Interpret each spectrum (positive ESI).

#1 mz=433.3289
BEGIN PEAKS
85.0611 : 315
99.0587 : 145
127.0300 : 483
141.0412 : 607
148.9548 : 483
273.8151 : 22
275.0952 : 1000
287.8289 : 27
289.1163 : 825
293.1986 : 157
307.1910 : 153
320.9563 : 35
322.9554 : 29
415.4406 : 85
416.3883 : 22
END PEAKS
Ion formula probably C27H45O4+. A better scan would help confirm this. Much of the strong signal is not assigned to this ion. Observed at 44.2 min.

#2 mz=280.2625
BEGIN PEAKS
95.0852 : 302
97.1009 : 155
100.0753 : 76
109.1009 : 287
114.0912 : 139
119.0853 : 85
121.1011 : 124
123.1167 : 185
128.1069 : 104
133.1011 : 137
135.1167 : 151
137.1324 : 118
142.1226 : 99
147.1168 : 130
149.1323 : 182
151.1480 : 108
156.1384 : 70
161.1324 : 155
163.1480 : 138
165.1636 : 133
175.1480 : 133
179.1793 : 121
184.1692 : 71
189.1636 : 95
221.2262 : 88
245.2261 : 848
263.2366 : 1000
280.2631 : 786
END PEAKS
Likely formula C18H33NO ([M+H]+, ion C18H34NO+). Observed at 44.8 min.
Peak assignments: 95.0852 = C7H11+ (loss of C11H23NO); 97.1009 = C7H13+ (loss of C11H21NO); 100.0753 = C5H10NO+ (loss of C13H24); 109.1009 = C8H13+ (loss of C10H21NO); 114.0912 = C6H12NO+ (loss of C12H22); 119.0853 = C9H11+ (loss of C9H23NO); 121.1011 = C9H13+ (loss of C9H21NO); 123.1167 = C9H15+ (loss of C9H19NO); 128.1069 = C7H14NO+ (loss of C11H20); 133.1011 = C10H13+ (loss of C8H21NO); 135.1167 = C10H15+ (loss of C8H19NO); 137.1324 = C10H17+ (loss of C8H17NO); 142.1226 = C8H16NO+ (loss of C10H18); 147.1168 = C11H15+ (loss of C7H19NO); 149.1323 = C11H17+ (loss of C7H17NO); 151.1480 = C11H19+ (loss of C7H15NO); 156.1384 = C9H18NO+ (loss of C9H16); 163.1480 = C12H19+ (loss of C6H15NO); 165.1636 = C12H21+ (loss of C6H13NO); 179.1793 = C13H23+ (loss of C5H11NO); 184.1692 = C11H22NO+ (loss of C7H12); 221.2262 = C16H29+ (loss of C2H5NO); 245.2261 = C18H29+ (loss of H2O + NH3); 263.2366 = C18H31O+ (loss of NH3); 280.2631 = C18H34NO+ (precursor)

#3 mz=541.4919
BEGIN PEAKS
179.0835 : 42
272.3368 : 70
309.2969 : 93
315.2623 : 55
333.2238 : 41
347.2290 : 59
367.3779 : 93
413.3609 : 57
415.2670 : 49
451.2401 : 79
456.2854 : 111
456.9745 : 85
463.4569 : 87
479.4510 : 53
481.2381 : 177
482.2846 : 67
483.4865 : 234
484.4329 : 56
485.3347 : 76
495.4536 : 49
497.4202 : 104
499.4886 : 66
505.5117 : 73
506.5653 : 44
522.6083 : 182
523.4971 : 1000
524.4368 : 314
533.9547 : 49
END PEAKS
Ion formula probably C32H65N2O4+. A better scan would help confirm this. Observed at 44.9 min.

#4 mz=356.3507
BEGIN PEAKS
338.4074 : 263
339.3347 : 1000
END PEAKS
The ion is C22H46NO2+. A better scan would help confirm this. Much of the strong signal is not assigned to this ion. Observed at 44.9 min.

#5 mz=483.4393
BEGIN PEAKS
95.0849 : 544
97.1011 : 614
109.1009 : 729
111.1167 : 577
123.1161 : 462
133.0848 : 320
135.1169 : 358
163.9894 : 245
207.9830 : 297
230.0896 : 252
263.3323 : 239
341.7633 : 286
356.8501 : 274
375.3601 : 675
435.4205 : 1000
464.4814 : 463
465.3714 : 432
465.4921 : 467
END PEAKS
Ion formula probably C30H59O4+. A better scan would help confirm this. Observed at 44.7 min.
Peak assignments: 95.0849 = C7H11+; 97.1011 = C7H13+; 109.1009 = C8H13+; 111.1167 = C8H15+; 123.1161 = C9H15+; 135.1169 = C10H15+; 435.4205 = C29H55O2+ (loss of CH4O2)
Possible structures for C30H58O4 [M+H]+ (probability): 6% CCCCCCCCCCC(O)C1CCC(C2CCC(C(O)CCCCCCCCCC)O2)O1; 3% dimethyl octacosanedioate, COC(=O)CCCCCCCCCCCCCCCCCCCCCCCCCCC(=O)OC; 3% 29-methoxy-29-oxononacosanoic acid, COC(=O)CCCCCCCCCCCCCCCCCCCCCCCCCCCC(=O)O; 88% not listed

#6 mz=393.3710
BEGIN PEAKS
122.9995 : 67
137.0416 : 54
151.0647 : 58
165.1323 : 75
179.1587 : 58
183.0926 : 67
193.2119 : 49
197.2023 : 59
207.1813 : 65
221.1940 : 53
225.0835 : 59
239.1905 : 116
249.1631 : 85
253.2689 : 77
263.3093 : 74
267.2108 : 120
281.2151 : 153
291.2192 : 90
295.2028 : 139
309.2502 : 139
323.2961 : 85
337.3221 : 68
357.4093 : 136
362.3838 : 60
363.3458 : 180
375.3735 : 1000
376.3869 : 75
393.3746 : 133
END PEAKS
Ion formula probably C26H49O2+. A better scan would help confirm this. Much of the strong signal is not assigned to this ion. Observed at 45.3 min.

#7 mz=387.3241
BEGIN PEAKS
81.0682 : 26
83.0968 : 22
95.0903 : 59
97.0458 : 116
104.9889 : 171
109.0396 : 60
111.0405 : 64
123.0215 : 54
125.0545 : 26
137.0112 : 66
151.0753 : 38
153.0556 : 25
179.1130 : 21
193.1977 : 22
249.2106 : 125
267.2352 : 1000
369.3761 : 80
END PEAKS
The ion is C26H43O2+. A better scan would help confirm this. Much of the strong signal is not assigned to this ion. Observed at 44.1 min.

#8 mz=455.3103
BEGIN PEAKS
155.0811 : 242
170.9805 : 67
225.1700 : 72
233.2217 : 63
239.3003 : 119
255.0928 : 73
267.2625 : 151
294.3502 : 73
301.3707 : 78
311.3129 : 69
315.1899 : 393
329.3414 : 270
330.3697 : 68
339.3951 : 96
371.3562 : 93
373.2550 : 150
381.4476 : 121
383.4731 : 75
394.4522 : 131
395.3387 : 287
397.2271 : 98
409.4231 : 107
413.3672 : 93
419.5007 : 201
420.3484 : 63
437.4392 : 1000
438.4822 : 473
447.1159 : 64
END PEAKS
Ion formula probably C27H44NaO4+. This ion alone may not settle the call. Observed at 45.1 min.

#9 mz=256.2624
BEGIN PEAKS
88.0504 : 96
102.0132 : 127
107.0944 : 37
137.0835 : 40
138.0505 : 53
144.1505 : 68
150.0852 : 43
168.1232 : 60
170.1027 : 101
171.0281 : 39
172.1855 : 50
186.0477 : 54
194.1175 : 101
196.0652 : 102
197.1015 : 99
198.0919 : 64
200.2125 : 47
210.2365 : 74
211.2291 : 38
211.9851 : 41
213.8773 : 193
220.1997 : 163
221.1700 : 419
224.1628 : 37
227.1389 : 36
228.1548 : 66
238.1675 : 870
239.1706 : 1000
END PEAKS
Ion formula probably C16H34NO+. Much of the strong signal is not assigned to this ion. Observed at 45.2 min.

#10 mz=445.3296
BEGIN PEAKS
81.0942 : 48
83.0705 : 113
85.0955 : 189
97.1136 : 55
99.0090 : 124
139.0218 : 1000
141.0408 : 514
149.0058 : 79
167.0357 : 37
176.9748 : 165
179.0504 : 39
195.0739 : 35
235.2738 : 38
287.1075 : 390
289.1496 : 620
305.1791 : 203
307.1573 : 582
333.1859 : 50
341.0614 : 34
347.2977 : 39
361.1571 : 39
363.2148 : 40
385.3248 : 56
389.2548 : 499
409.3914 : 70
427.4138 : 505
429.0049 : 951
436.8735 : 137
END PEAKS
Ion formula probably C28H45O4+. A better scan would help confirm this. Much of the strong signal is not assigned to this ion. Observed at 44.6 min.

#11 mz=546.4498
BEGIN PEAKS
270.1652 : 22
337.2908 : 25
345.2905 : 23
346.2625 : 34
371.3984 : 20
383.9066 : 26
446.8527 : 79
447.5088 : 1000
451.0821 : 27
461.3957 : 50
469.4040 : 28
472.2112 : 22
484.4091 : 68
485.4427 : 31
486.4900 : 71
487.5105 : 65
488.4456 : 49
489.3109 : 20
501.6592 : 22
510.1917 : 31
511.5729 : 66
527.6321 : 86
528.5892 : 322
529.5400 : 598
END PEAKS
Ion formula probably C34H60NO4+. A better scan would help confirm this. Much of the strong signal is not assigned to this ion. Observed at 44.9 min.

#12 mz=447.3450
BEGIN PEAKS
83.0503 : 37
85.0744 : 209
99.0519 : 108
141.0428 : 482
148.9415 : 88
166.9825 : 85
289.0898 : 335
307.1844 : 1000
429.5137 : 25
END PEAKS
Ion formula probably C28H47O4+. A better scan would help confirm this. Much of the strong signal is not assigned to this ion. Observed at 44.3 min.

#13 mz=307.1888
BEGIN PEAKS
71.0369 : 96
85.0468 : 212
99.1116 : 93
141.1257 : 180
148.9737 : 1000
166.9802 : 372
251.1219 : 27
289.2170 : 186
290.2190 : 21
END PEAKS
The ion is C18H27O4+. A better scan would help confirm this. Much of the strong signal is not assigned to this ion. Observed at 45.2 min.

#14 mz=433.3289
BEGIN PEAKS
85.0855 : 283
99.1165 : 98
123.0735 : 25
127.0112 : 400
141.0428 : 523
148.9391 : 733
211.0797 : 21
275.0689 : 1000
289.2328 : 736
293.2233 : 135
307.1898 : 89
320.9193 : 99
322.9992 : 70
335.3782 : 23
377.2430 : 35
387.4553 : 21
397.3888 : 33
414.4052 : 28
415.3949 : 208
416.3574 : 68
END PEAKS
Ion formula probably C27H45O4+. A better scan would help confirm this. Much of the strong signal is not assigned to this ion. Observed at 45.4 min.

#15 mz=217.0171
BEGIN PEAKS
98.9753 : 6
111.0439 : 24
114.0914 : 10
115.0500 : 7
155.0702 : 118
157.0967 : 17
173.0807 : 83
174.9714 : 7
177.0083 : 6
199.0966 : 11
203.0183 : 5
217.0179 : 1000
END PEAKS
Low-mass fragments fit 111.0439 C6H7O2+. No formula scored well. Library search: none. Observed at 45.1 min.

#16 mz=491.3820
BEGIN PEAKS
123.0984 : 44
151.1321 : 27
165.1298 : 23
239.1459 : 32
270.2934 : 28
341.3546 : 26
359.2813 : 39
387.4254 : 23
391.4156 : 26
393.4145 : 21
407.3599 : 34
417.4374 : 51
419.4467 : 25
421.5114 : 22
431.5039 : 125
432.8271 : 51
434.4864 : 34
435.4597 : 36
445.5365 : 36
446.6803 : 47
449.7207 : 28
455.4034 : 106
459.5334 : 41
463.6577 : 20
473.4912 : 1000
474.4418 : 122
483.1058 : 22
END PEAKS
Ion formula probably C29H51N2O4+. A better scan would help confirm this. Much of the strong signal is not assigned to this ion. Observed at 45.1 min.

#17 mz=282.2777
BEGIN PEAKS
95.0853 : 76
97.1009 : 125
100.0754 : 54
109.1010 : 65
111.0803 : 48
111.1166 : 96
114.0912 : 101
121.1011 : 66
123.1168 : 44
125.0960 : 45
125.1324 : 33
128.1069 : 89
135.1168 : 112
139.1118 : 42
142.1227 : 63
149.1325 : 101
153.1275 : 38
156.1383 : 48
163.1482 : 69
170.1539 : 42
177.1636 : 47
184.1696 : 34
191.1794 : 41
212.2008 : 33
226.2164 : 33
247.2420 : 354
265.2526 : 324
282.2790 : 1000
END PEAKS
Tentatively the lipid FA 18:1 amide (C18H35NO, [M+H]+). Observed at 44.2 min.
Peak assignments: 95.0853 = C7H11+ (loss of C11H25NO); 97.1009 = C7H13+ (loss of C11H23NO); 100.0754 = C5H10NO+ (loss of C13H26); 109.1010 = C8H13+ (loss of C10H23NO); 111.0803 = C7H11O+ (loss of C11H25N); 111.1166 = C8H15+ (loss of C10H21NO); 114.0912 = C6H12NO+ (loss of C12H24); 121.1011 = C9H13+ (loss of C9H23NO); 123.1168 = C9H15+ (loss of C9H21NO); 125.0960 = C8H13O+ (loss of C10H23N); 125.1324 = C9H17+ (loss of C9H19NO); 128.1069 = C7H14NO+ (loss of C11H22); 135.1168 = C10H15+ (loss of C8H21NO); 139.1118 = C9H15O+ (loss of C9H21N); 142.1227 = C8H16NO+ (loss of C10H20); 149.1325 = C11H17+ (loss of C7H19NO); 153.1275 = C10H17O+ (loss of C8H19N); 156.1383 = C9H18NO+ (loss of C9H18); 170.1539 = C10H20NO+ (loss of C8H16); 184.1696 = C11H22NO+ (loss of C7H14); 212.2008 = C13H26NO+ (loss of C5H10); 226.2164 = C14H28NO+ (loss of C4H8); 247.2420 = C18H31+ (loss of H2O + NH3); 265.2526 = C18H33O+ (loss of NH3); 282.2790 = C18H36NO+ (precursor)

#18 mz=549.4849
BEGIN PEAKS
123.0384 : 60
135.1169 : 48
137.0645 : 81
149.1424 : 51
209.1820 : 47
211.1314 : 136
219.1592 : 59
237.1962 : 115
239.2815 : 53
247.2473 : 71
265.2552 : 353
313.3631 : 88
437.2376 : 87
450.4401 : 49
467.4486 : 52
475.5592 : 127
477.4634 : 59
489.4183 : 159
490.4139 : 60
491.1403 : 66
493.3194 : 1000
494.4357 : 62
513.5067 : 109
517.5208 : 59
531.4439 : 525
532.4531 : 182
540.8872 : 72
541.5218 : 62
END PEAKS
The ion is C35H65O4+. A better scan would help confirm this. Observed at 44.3 min.

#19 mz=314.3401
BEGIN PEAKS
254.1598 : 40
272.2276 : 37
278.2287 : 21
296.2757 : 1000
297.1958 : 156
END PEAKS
The ion is C20H44NO+. A better scan would help confirm this. Much of the strong signal is not assigned to this ion. Observed at 44.3 min.

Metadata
Source: Homo sapiens
Instrument: LTQ Orbitrap Velos
This injection: method: lipidomics, positive mode; time: 18 hours; material: Calu-3 2B4 cells; treatment: icMERS-CoV infection
Title: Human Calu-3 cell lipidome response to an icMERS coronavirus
